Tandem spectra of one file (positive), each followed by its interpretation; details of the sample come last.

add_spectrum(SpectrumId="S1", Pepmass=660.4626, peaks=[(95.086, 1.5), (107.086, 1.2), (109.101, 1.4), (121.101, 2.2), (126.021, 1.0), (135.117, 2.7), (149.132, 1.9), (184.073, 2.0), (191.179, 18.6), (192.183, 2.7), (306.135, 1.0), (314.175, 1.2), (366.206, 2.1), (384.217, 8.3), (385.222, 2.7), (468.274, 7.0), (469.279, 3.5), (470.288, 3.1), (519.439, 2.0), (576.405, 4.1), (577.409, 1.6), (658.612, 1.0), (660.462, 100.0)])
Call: Tentative composition C42H62NO5+. Elutes at 17.3 min.

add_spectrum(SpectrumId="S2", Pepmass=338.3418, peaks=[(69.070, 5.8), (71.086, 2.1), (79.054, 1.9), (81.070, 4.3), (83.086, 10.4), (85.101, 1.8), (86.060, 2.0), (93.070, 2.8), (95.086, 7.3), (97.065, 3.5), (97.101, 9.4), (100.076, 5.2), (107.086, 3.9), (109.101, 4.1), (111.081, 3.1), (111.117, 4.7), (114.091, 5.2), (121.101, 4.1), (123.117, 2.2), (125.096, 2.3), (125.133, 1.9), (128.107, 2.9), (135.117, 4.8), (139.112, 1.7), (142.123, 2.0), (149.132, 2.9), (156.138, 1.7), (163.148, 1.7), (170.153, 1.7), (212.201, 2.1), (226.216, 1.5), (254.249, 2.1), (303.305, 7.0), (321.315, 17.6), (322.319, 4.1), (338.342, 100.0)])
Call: Precursor loses NH3 to 321.315, H2O + NH3 to 303.305. C22H44NO+; most likely C22H43NO as [M+H]+. No structure assigned. Likely class: Fatty Acyls. Elutes at 17.4 min.

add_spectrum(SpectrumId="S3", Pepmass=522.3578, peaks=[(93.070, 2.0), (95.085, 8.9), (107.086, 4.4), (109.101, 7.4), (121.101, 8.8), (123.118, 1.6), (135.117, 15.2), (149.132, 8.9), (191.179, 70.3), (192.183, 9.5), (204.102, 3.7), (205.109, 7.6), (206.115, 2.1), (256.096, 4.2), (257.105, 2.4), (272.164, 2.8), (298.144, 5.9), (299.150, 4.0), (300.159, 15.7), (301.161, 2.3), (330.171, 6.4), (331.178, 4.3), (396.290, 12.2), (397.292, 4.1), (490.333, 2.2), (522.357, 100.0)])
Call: By mass alone: 149.132 C11H17+, 135.117 C10H15+, 121.101 C9H13+, 109.101 C8H13+, 107.086 C8H11+, 95.085 C7H11+. Formula candidates: C33H48NO4+ (score 0.46, explains 91%). Elutes at 17.7 min.

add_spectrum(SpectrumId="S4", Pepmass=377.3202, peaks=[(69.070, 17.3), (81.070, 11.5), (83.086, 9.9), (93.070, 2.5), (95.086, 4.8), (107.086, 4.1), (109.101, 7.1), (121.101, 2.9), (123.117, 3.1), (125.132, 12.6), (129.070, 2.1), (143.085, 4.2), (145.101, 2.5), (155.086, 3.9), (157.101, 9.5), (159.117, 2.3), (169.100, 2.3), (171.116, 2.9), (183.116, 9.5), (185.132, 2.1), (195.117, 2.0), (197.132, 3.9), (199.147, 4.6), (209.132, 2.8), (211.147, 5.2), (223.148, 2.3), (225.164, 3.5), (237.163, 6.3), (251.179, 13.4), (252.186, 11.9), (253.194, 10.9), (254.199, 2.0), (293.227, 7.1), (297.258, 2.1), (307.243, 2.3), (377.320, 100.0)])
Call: C28H41+; most likely C28H44O2 as [M+H-2H2O]+. No structure assigned. Elutes at 17.9 min.
Chance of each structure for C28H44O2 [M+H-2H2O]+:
  5,6-Epoxyergosterol, CC(C)C(C)C=CC(C)C1CCC2C3=CC4OC45CC(O)CCC5(C)C3CCC21C, p=0.13
  CC(C)C(C)C=CC(C)C1CCC2C3=CCC4(O)CC(O)CCC4(C)C3=CCC21C (in silico), p=0.04
  CC(C)C(C)C=CC(C)C1CCC2C3=CC(O)C4=CC(O)CCC4(C)C3CCC21C (in silico), p=0.04
  something else, p=0.79

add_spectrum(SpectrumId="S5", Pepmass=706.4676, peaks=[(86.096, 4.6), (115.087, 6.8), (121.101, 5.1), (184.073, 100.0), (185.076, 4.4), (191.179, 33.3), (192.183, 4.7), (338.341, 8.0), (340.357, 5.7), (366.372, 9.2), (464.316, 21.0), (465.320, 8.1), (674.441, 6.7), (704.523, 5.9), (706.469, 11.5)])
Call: By mass alone: 121.101 C9H13+, 115.087 C5H11N2O+. Elutes at 17.9 min.

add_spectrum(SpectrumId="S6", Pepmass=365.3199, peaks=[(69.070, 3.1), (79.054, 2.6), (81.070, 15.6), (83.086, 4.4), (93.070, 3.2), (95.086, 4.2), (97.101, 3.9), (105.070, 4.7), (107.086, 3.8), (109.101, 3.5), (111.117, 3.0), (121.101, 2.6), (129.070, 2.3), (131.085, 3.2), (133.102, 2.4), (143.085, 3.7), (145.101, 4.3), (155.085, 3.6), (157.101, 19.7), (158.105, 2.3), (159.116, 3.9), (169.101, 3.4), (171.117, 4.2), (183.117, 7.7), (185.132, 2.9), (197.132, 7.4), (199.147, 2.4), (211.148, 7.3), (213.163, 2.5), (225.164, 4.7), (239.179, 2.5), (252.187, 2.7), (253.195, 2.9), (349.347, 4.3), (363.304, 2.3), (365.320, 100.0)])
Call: Peaks explained: 157.101 C12H13+, 81.070 C6H9+. Tentative composition C27H41+. Likely class: Steroids and steroid derivatives. Elutes at 17.9 min.

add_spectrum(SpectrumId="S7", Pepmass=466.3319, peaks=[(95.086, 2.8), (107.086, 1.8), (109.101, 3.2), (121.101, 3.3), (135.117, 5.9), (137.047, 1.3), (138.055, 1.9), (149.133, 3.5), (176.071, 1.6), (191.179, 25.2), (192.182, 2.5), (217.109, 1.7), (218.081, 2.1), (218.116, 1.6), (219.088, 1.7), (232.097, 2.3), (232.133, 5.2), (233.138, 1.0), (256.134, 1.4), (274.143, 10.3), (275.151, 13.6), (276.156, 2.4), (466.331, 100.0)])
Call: By mass alone: 149.133 C11H17+, 135.117 C10H15+, 121.101 C9H13+, 109.101 C8H13+, 95.086 C7H11+. Formula candidates: C30H44NO3+ (score 0.47, explains 88%). Elutes at 18.0 min.

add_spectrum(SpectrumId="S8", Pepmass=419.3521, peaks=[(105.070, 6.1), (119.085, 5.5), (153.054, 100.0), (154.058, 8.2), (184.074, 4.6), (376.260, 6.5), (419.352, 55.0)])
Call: C27H47O3+; most likely C27H46O3 as [M+H]+. No structure assigned. This scan alone may not settle the call. Elutes at 18.0 min.
Chance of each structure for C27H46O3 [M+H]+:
  CCCCCCCCCCCCCCCCCCCCC1=CC(=O)C=C(OC)C1=O (in silico), p=0.07
  COc1c(O)cc(O)cc1CCC(C)CCCC(C)CCCC(C)CCC=C(C)C, p=0.03
  something else, p=0.90

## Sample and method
Source: Smenospongia (sponge)
Study design: Marine sponges of many genera from several tropical locations were profiled by LC-MS/MS to study bromotyrosine alkaloids and their link to the microbiome. The design is observational, comparing sponge genera, with technical replicate injections per specimen.
Run details: setting: Florida Keys; material: frozen sponge tissue; method: C18 reversed phase, positive ESI, Bruker ImpactII Qq-TOF; extract: dichloromethane-methanol (1:1)
Title: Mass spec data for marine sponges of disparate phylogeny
